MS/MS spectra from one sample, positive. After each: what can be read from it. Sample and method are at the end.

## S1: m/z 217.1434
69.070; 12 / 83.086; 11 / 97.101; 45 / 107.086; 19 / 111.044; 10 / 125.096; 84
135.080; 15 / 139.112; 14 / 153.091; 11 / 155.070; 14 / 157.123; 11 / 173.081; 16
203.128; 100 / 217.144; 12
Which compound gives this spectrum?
Tentatively Dimethyl azelate, COC(=O)CCCCCCCC(=O)OC or a related isomer (C11H20O4, [M+H]+). Class: Fatty Acyls. (p = 0.52). It comes off at 1584 s.
Ranked candidates for C11H20O4 [M+H]+: Dimethyl azelate, COC(=O)CCCCCCCC(=O)OC (0.40) | 10-Methoxy-10-oxodecanoic acid, COC(=O)CCCCCCCCC(=O)O (0.04) | other (0.56)
Fragment ions: 69.070 = C5H9+ | 83.086 = C6H11+ | 97.101 = C7H13+ | 107.086 = C8H11+ | 111.044 = C6H7O2+ | 125.096 = C8H13O+ | 135.080 = C9H11O+ | 139.112 = C9H15O+ | 153.091 = C9H13O2+ | 155.070 = C8H11O3+ | 157.123 = C9H17O2+ | 173.081 = C8H13O4+ | 203.128 = C10H19O4+ | 217.144 = C11H21O4+ precursor

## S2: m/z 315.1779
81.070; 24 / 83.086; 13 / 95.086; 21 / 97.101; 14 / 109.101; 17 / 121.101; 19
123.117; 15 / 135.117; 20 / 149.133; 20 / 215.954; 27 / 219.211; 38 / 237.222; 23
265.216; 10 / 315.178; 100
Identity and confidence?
Low-mass fragments fit 149.133 C11H17+, 135.117 C10H15+, 123.117 C9H15+, 121.101 C9H13+, 109.101 C8H13+, 97.101 C7H13+, 95.086 C7H11+, 83.086 C6H11+, 81.070 C6H9+. Formula: undetermined. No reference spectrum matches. It comes off at 1546 s.

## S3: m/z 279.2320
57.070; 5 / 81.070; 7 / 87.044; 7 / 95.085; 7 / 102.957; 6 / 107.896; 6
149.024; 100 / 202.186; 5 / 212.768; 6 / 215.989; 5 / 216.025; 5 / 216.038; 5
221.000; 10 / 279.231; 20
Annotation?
Composition C18H31O2+; not identified further. May be an in-source fragment. Some main peaks are unassigned, so the spectrum may be mixed. It comes off at 1582 s.

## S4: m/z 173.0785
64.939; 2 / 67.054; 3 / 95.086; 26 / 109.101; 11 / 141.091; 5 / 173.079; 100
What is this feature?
Best ion formula, uncertain: C6H14NaO4+. The call may need more than this one scan. It comes off at 1670 s.

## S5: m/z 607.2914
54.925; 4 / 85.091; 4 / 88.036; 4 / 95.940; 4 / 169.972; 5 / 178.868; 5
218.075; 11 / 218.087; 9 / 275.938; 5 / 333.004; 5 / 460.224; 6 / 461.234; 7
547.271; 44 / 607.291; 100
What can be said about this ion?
Mass differences fit C2H4O2 to 547.271, C6H10O4 to 461.234. Formula: undetermined. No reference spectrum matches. It comes off at 1659 s.

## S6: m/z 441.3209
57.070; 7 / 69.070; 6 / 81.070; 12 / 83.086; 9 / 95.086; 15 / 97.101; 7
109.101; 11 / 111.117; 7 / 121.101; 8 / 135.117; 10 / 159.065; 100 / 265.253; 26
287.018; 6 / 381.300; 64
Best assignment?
Likely formula C25H44O6 ([M+H]+, ion C25H45O6+). Class: Glycerolipids. (p = 0.94). It comes off at 1572 s.
Fragment ions: 57.070 = C4H9+ | 69.070 = C5H9+ | 81.070 = C6H9+ | 83.086 = C6H11+ | 95.086 = C7H11+ | 97.101 = C7H13+ | 109.101 = C8H13+ | 111.117 = C8H15+ | 121.101 = C9H13+ | 135.117 = C10H15+ | 159.065 = C7H11O4+ | 265.253 = C18H33O+ | 381.300 = C23H41O4+

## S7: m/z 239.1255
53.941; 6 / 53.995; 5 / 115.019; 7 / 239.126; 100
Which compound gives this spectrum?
Composition C11H20NaO4+; not identified further. Another ion of the same compound would help confirm this. It comes off at 1581 s.

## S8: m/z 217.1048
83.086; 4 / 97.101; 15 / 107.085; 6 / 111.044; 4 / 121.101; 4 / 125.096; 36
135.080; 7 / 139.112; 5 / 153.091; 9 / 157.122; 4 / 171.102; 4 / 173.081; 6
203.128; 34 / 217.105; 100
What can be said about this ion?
Low-mass fragments fit 173.081 C8H13O4+, 107.085 C8H11+. Formula: undetermined. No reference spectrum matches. It comes off at 1589 s.

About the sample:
Source given for the study: environmental samples
This injection: extract: PPL solid-phase extraction; method: laboratory 24; material: algae extract 45% in marine DOM
Project: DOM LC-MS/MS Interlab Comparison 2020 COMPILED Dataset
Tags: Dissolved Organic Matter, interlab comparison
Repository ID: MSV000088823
